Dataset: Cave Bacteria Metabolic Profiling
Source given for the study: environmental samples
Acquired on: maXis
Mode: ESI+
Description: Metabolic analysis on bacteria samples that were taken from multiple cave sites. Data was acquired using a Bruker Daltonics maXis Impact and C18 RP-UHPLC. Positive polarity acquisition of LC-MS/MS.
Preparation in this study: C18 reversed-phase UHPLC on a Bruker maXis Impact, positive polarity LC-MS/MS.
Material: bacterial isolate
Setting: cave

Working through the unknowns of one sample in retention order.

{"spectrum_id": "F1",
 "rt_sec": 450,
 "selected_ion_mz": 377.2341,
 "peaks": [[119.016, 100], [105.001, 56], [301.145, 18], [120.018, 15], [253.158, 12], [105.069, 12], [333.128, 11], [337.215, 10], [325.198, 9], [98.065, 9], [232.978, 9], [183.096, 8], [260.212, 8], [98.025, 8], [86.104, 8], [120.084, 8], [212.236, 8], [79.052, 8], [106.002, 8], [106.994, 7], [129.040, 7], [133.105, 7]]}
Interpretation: Small ions: 98.025 C4H4NO2+.

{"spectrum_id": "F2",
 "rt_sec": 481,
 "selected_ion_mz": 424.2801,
 "peaks": [[424.281, 100, "C25H39NNaO3+ (precursor)"], [188.068, 24, "C9H11NNaO2+"], [130.066, 11, "C9H8N+"], [121.103, 8, "C9H13+"], [132.102, 6, "C6H14NO2+"], [143.077, 5], [324.324, 5], [284.135, 5], [149.017, 5], [180.991, 5], [142.061, 5, "C8H9NNa+"], [207.127, 4], [202.035, 4], [365.093, 4], [135.871, 4], [252.124, 4], [335.159, 4], [213.163, 4], [258.226, 4], [321.153, 4], [215.098, 4], [380.141, 4]]}
Interpretation: Tentatively the lipid FA 16:1 amide of phenylalanine (C25H39NO3, [M+Na]+). Another ion of the same compound would help confirm this. Confidence 0.68.

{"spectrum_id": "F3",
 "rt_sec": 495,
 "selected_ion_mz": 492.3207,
 "peaks": [[363.172, 100, "C22H23N2O3+"], [307.109, 61, "C18H15N2O3+"], [251.046, 59], [419.231, 30, "C26H31N2O3+ (loss of C4H11N)"], [364.171, 29], [308.111, 14], [420.239, 13], [475.301, 9, "C30H39N2O3+ (loss of NH3)"], [365.170, 9], [309.103, 8], [125.069, 7, "C6H9N2O+"], [227.153, 7, "C15H19N2+"], [319.115, 7], [136.054, 7], [251.085, 7], [310.324, 7], [118.088, 7, "C5H12NO2+"], [167.036, 7], [327.243, 7, "C21H31N2O+"], [475.154, 7], [306.780, 6], [201.081, 6]]}
Interpretation: Best ion formula, uncertain: C30H42N3O3+. Confidence 0.59.

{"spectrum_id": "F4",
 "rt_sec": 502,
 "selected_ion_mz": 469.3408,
 "peaks": [[188.070, 100, "C11H10NO2+"], [159.090, 47], [146.061, 23, "C9H8NO+"], [189.072, 22], [170.058, 9], [205.095, 8, "C11H13N2O2+"], [84.871, 7], [111.116, 7, "C8H15+"], [277.225, 6, "C17H29N2O+"], [440.844, 6], [188.120, 6], [146.830, 6], [160.095, 6], [171.068, 6], [205.129, 6], [129.160, 6], [302.897, 6], [137.130, 6], [187.085, 6, "C11H11N2O+"], [118.065, 6, "C8H8N+"], [163.998, 6], [190.079, 6]]}
Interpretation: Likely the lipid FA 18:1 amide of tryptophan (C29H44N2O3, [M+H]+). Confidence 0.75.

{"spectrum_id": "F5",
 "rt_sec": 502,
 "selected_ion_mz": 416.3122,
 "peaks": [[120.080, 100, "C8H10N+"], [166.087, 30, "C9H12NO2+"], [119.085, 11, "C9H11+"], [167.096, 11], [105.071, 10, "C8H9+"], [95.083, 8], [149.059, 8, "C9H9O2+"], [239.181, 8, "C18H23+"], [109.101, 7, "C8H13+"], [92.058, 7], [243.135, 7, "C16H19O2+"], [151.143, 7], [132.102, 6, "C6H14NO2+"], [140.083, 6], [184.895, 6], [235.143, 6], [165.158, 6], [103.053, 6, "C8H7+"], [325.058, 6], [149.137, 6], [194.044, 6], [121.087, 6]]}
Interpretation: Best ion formula, uncertain: C26H42NO3+. Likely class: Carboxylic acids and derivatives. Confidence 0.64.

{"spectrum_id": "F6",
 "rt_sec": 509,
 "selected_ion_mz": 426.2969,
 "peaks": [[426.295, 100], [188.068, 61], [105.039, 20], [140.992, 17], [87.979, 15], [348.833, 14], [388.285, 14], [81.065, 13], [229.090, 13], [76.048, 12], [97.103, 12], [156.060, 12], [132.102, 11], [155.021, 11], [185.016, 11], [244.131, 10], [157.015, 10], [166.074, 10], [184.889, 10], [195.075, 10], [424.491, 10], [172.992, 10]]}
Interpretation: The ion is C25H41NNaO3+. Another ion of the same compound would help confirm this.

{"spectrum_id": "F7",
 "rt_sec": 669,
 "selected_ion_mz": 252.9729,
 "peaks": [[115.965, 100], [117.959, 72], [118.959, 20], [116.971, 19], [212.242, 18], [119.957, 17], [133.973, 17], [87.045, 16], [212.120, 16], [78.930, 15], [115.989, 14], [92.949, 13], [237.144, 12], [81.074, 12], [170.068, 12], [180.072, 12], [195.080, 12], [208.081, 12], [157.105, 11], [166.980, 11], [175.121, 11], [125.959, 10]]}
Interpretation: No annotation.

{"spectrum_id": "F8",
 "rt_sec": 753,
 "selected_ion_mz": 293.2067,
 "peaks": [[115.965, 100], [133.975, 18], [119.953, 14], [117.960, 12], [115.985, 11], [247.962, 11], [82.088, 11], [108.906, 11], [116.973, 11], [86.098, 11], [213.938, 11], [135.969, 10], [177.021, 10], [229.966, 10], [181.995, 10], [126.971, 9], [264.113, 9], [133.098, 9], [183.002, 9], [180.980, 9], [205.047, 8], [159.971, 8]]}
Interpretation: Small ions: 86.098 C5H12N+.
